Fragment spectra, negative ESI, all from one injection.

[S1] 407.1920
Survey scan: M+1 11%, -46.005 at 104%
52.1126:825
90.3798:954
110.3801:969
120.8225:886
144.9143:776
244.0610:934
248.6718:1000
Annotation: Ion formula probably C18H31O10-. A better scan would help confirm this. Much of the strong signal is not assigned to this ion. It comes off at 27.5 min. Collision energy 30.

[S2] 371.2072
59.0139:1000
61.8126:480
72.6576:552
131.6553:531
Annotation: Ion formula probably C19H31O7-. A better scan would help confirm this. Much of the strong signal is not assigned to this ion. The spectrum may be mixed. It comes off at 27.5 min. Collision energy 30.

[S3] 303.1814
59.0139:1000 <C2H3O2->
87.0088:436 <C3H3O3->
119.3688:202
123.7527:188
221.6792:215
Annotation: Ion formula probably C15H27O6-. The spectrum may be mixed. It comes off at 27.5 min. Collision energy 30.

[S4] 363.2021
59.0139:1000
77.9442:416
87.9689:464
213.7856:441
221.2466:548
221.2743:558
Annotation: Ion formula probably C17H31O8-. A better scan would help confirm this. Much of the strong signal is not assigned to this ion. The spectrum may be mixed. It comes off at 27.5 min. Collision energy 30.

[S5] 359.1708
52.7240:125
55.3211:130
56.1385:137
59.0139:1000 <C2H3O2->
72.7029:141
87.0087:215 <C3H3O3->
109.4279:149
217.0030:166
Annotation: Composition C17H27O8-; not identified further. The spectrum may be mixed. It comes off at 27.6 min. Collision energy 30.

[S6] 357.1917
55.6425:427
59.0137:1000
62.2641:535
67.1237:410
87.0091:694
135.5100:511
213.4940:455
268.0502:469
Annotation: Ion formula probably C18H29O7-. Much of the strong signal is not assigned to this ion. The spectrum may be mixed. It comes off at 27.6 min. Collision energy 30.

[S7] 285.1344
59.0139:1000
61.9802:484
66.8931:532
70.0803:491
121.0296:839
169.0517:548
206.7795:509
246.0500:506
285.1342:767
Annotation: Composition C14H21O6-; not identified further. A better scan would help confirm this. The spectrum may be mixed. It comes off at 27.6 min. Collision energy 30.

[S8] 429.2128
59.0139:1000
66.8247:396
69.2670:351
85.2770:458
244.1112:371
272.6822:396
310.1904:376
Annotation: Ion formula probably C21H33O9-. A better scan would help confirm this. Much of the strong signal is not assigned to this ion. The spectrum may be mixed. It comes off at 27.6 min. Collision energy 30.

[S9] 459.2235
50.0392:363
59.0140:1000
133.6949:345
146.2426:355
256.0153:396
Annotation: Ion formula probably C22H35O10-. This ion alone may not settle the call. Much of the strong signal is not assigned to this ion. The spectrum may be mixed. It comes off at 27.6 min. Collision energy 30.

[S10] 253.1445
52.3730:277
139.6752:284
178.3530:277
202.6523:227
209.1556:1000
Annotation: Composition C14H21O4-; not identified further. A better scan would help confirm this. The spectrum may be mixed. It comes off at 27.6 min. Collision energy 30.

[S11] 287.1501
57.1125:135
57.6267:135
59.0138:1000 <C2H3O2->
63.8607:128
67.2268:134
197.0833:141
Annotation: Ion formula probably C14H23O6-. The spectrum may be mixed. It comes off at 27.6 min. Collision energy 30.

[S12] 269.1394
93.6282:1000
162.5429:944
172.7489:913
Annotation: Ion formula probably C14H21O5-. This ion alone may not settle the call. The spectrum may be mixed. It comes off at 27.6 min. Collision energy 30.

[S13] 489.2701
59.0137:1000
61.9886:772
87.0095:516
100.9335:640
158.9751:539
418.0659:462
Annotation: Ion formula probably C24H41O10-. A better scan would help confirm this. Much of the strong signal is not assigned to this ion. The spectrum may be mixed. It comes off at 27.6 min. Collision energy 30.

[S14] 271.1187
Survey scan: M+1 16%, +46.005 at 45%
59.0139:455 <C2H3O2->
87.0091:578 <C3H3O3->
106.8614:360
128.1523:286
271.1200:1000 <precursor>
Annotation: Ion formula probably C13H19O6-. It comes off at 27.6 min. Collision energy 30.

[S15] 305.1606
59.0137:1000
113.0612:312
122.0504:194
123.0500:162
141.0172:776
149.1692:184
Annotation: Ion formula probably C14H25O7-. This ion alone may not settle the call. Much of the strong signal is not assigned to this ion. The spectrum may be mixed. It comes off at 27.6 min. Collision energy 30.

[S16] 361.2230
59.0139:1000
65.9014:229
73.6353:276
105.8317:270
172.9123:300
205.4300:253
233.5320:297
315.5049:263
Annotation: Composition C18H33O7-; not identified further. Much of the strong signal is not assigned to this ion. The spectrum may be mixed. It comes off at 27.6 min. Collision energy 30.

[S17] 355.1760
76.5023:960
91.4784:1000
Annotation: Ion formula probably C18H27O7-. This ion alone may not settle the call. Much of the strong signal is not assigned to this ion. The spectrum may be mixed. It comes off at 27.6 min. Collision energy 30.

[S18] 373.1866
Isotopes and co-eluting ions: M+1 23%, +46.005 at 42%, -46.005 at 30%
59.0139:1000 <C2H3O2->
60.9148:227
87.0092:208 <C3H3O3->
119.8481:174
243.1708:189
250.7388:222
Annotation: Ion formula probably C18H29O8-. It comes off at 27.6 min. Collision energy 30.

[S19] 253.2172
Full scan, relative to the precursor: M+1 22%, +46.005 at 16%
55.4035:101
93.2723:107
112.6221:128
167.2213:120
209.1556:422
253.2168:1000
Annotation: Composition C16H29O2-; not identified further. A better scan would help confirm this. It comes off at 27.6 min. Collision energy 30.

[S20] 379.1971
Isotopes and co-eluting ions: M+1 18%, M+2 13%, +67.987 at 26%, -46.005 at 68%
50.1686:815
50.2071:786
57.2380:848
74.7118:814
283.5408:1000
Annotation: Ion formula probably C17H31O9-. A better scan would help confirm this. Much of the strong signal is not assigned to this ion. It comes off at 27.6 min. Collision energy 30.

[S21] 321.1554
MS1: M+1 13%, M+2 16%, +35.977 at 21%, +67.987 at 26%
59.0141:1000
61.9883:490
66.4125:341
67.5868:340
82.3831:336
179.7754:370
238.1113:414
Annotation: Ion formula probably C14H25O8-. Much of the strong signal is not assigned to this ion. It comes off at 27.6 min. Collision energy 30.

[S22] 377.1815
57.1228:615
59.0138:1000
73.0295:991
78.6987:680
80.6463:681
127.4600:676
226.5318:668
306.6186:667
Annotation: Ion formula probably C17H29O9-. This ion alone may not settle the call. Much of the strong signal is not assigned to this ion. The spectrum may be mixed. It comes off at 27.6 min. Collision energy 30.

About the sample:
Organism: Caenorhabditis elegans
Instrument: Thermo Orbitrap ID-X Tribrid
Preparation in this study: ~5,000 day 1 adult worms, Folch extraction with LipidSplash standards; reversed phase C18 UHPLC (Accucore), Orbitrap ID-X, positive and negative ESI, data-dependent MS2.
Sample: material: whole worms (day 1 adults); method: negative mode lipidomics, C18; time: day 1 adult; genotype: osm-8(dr170) mutant; medium: NGM plates with OP50, 51 mM NaCl
Dataset: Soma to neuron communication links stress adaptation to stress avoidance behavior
